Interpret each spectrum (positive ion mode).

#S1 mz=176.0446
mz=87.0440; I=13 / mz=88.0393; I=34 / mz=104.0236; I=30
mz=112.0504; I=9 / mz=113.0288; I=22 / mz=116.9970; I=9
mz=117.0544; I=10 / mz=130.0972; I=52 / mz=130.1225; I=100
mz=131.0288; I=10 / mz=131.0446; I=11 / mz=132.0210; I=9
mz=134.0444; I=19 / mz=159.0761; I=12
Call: Small ions: 112.0504 C4H6N3O+. RT 0.3 min.

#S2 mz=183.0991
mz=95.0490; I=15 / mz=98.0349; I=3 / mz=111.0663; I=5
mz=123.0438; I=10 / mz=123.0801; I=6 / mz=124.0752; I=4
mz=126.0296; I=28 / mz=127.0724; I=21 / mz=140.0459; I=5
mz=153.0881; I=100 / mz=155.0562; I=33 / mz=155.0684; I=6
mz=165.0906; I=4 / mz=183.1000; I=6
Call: Mass differences fit CH2O to 153.0881. RT 0.5 min.

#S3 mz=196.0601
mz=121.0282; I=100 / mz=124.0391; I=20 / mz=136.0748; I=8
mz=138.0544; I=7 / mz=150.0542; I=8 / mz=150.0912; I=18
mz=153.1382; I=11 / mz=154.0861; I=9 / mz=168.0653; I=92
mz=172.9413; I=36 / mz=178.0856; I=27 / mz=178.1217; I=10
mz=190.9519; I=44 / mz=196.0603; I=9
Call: Tentatively m-Hydroxyhippuric acid, O=C(O)CNC(=O)c1cccc(O)c1 (C9H9NO4, [M+H]+). (p = 0.69). RT 0.7 min.
Peak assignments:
  196.0603 = C9H10NO4+ precursor
  168.0653 = C8H10NO3+ (CO lost)
  150.0542 = C8H8NO2+ (CH2O2 lost)
  138.0544 = C7H8NO2+ (C2H2O2 lost)
  124.0391 = C6H6NO2+ (C3H4O2 lost)
  121.0282 = C7H5O2+ (C2H5NO2 lost)
Ranked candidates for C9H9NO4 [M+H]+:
  m-Hydroxyhippuric acid, O=C(O)CNC(=O)c1cccc(O)c1: 69%
  none of these: 31%

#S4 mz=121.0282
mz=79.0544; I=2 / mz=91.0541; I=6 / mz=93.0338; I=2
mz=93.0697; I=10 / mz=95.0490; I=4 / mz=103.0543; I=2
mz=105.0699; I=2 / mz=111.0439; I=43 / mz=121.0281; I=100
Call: Composition C7H5O2+; not identified further. May be an in-source fragment. RT 0.7 min.

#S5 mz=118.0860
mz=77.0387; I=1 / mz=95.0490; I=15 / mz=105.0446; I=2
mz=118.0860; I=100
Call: Ion formula probably C5H12NO2+. RT 1.5 min.

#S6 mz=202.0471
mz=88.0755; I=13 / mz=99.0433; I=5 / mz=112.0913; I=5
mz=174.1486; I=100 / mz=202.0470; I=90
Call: Ion formula probably C9H9NNaO3+. Another ion of the same compound would help confirm this. RT 1.5 min.

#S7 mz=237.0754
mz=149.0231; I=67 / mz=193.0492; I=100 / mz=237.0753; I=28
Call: Composition C12H13O5+; not identified further. (p = 0.95). RT 2.5 min.
Peak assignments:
  237.0753 = C12H13O5+ precursor
  193.0492 = C10H9O4+ (C2H4O lost)
  149.0231 = C8H5O3+ (C4H8O2 lost)
Ranked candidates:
  Bis(2-Hydroxyethyl) terephthalate, O=C(OCCO)c1ccc(C(=O)OCCO)cc1 as [M+H-H2O]+: 30%
  7-(2-hydroxyethoxy)-4-methoxychromen-2-one, COc1cc(=O)oc2cc(OCCO)ccc12 as [M+H]+: 7%
  O=C1OCCOCCOC(=O)c2ccccc21 as [M+H]+: 7%
  O=C1OCCOCCOC(=O)c2ccc1cc2 as [M+H]+: 5%
  none of these: 51%

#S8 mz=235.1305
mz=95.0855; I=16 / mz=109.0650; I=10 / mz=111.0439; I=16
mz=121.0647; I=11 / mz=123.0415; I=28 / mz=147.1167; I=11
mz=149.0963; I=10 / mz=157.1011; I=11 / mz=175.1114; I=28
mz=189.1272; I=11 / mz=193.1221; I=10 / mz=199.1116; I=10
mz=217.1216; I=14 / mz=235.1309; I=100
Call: Ion formula probably C12H20NaO3+. Another ion of the same compound would help confirm this. (p = 0.90). RT 3.1 min.
Peak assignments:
  235.1309 = C12H20NaO3+ precursor
  193.1221 = C12H17O2+ (H3NaO lost)
  175.1114 = C12H15O+ (H5NaO2 lost)
  157.1011 = C12H13+ (H7NaO3 lost)
  149.0963 = C10H13O+ (C2H7NaO2 lost)
  147.1167 = C11H15+ (CH5NaO3 lost)
  123.0415 = C5H8NaO2+ (C7H12O lost)
  121.0647 = C8H9O+ (C4H11NaO2 lost)
  111.0439 = C6H7O2+ (C6H13NaO lost)
  109.0650 = C7H9O+ (C5H11NaO2 lost)
  95.0855 = C7H11+ (C5H9NaO3 lost)

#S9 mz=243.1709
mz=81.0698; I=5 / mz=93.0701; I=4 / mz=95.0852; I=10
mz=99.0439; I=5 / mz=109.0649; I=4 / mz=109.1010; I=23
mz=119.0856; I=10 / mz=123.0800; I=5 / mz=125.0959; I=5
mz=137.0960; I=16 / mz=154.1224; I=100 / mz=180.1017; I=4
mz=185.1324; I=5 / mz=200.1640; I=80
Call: C12H23N2O3+; most likely C12H22N2O3 as [M+H]+. No structure assigned. (p = 0.81). RT 3.6 min.
Peak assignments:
  200.1640 = C11H22NO2+ (HNCO lost)
  154.1224 = C9H16NO+ (C3H7NO2 lost)
  137.0960 = C9H13O+ (C3H10N2O2 lost)
  123.0800 = C8H11O+ (C4H12N2O2 lost)
  119.0856 = C9H11+ (C3H12N2O3 lost)
  109.1010 = C8H13+ (C4H10N2O3 lost)
  99.0439 = C5H7O2+ (C7H16N2O lost)
  95.0852 = C7H11+ (C5H12N2O3 lost)
  81.0698 = C6H9+ (C6H14N2O3 lost)

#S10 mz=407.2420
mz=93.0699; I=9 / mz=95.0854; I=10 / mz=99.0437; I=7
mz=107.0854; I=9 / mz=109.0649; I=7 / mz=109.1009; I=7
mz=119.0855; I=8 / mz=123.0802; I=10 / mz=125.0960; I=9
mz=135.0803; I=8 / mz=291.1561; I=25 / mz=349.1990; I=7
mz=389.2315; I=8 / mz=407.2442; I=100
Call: Mass differences fit H2O to 389.2315. Small ions: 119.0855 C9H11+, 109.1009 C8H13+, 109.0649 C7H9O+, 107.0854 C8H11+, 95.0854 C7H11+, 93.0699 C7H9+. RT 4.2 min.

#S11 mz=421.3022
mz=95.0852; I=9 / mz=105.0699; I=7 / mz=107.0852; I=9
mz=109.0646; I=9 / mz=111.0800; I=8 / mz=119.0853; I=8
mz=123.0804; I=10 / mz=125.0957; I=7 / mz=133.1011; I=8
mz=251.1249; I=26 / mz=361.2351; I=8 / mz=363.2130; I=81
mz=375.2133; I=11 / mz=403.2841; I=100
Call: Small ions: 133.1011 C10H13+, 123.0804 C8H11O+, 119.0853 C9H11+, 107.0852 C8H11+, 105.0699 C8H9+, 95.0852 C7H11+. RT 4.5 min.

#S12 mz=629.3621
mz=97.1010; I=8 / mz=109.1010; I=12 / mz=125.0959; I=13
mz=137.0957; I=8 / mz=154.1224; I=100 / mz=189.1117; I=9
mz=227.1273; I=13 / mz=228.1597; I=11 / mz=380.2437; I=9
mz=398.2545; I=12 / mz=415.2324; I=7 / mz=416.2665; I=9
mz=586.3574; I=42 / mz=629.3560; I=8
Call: C31H53N2O11+; most likely C31H52N2O11 as [M+H]+. No structure assigned. (p = 0.80). RT 4.7 min.
Peak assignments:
  586.3574 = C30H52NO10+ (HNCO lost)
  415.2324 = C21H35O8+
  398.2545 = C21H36NO6+
  380.2437 = C21H34NO5+
  228.1597 = C12H22NO3+
  227.1273 = C12H19O4+
  189.1117 = C9H17O4+
  154.1224 = C9H16NO+
  137.0957 = C9H13O+
  109.1010 = C8H13+
  97.1010 = C7H13+

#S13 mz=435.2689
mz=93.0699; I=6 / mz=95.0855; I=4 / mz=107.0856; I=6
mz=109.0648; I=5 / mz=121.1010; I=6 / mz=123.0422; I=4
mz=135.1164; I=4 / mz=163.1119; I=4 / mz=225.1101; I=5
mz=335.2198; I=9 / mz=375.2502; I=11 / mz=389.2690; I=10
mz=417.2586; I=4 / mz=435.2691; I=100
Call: Mass differences fit H2O to 417.2586. Small ions: 163.1119 C11H15O+, 135.1164 C10H15+, 109.0648 C7H9O+, 107.0856 C8H11+, 95.0855 C7H11+, 93.0699 C7H9+. RT 5.4 min.

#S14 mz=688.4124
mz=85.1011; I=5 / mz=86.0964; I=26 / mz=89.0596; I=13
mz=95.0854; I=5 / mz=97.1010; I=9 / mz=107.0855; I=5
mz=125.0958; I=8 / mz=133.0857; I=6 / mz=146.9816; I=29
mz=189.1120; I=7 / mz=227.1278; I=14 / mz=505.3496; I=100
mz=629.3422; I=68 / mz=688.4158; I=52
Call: Probably PC 25:1;O2, C33H64NO10P, as [M+Na]+. (p = 0.86). RT 6.3 min.
Peak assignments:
  688.4158 = C33H64NNaO10P+ precursor
  629.3422 = C30H55NaO10P+ (C3H9N lost)
  227.1278 = C12H19O4+
  189.1120 = C9H17O4+
  146.9816 = C2H5NaO4P+
  133.0857 = C6H13O3+
  107.0855 = C8H11+
  97.1010 = C7H13+
  95.0854 = C7H11+
  89.0596 = C4H9O2+
  86.0964 = C5H12N+
  85.1011 = C6H13+

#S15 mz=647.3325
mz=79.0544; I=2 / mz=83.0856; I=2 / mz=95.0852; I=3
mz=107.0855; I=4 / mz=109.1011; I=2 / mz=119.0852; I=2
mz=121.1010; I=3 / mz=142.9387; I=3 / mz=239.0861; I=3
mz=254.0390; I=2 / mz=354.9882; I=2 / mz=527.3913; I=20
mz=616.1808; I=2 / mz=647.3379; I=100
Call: Small ions: 119.0852 C9H11+, 109.1011 C8H13+, 107.0855 C8H11+, 95.0852 C7H11+, 83.0856 C6H11+, 79.0544 C6H7+. RT 7.0 min.

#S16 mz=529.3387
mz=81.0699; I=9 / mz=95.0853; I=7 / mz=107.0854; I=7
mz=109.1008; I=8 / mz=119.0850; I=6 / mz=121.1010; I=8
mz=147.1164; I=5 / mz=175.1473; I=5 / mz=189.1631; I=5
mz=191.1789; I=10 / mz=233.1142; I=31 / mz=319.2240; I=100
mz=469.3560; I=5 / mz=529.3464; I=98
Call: Small ions: 119.0850 C9H11+, 109.1008 C8H13+, 107.0854 C8H11+, 95.0853 C7H11+, 81.0699 C6H9+. RT 7.3 min.

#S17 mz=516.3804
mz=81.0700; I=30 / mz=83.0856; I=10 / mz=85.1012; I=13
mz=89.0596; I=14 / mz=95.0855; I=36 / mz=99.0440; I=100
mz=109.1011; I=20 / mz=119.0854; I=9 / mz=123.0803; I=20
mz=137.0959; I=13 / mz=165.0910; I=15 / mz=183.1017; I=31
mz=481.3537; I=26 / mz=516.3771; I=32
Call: Small ions: 137.0959 C9H13O+, 123.0803 C8H11O+, 119.0854 C9H11+, 109.1011 C8H13+, 99.0440 C5H7O2+, 95.0855 C7H11+, 89.0596 C4H9O2+, 85.1012 C6H13+, 83.0856 C6H11+, 81.0700 C6H9+. Candidate ion formulas, none certain: C28H55NO5P+ (score 0.30, explains 94%). RT 7.9 min.

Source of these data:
Organism listed for the study: Homo sapiens
MS platform: Q Exactive
Sample: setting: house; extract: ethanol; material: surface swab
Dataset: Homechem LCMS data
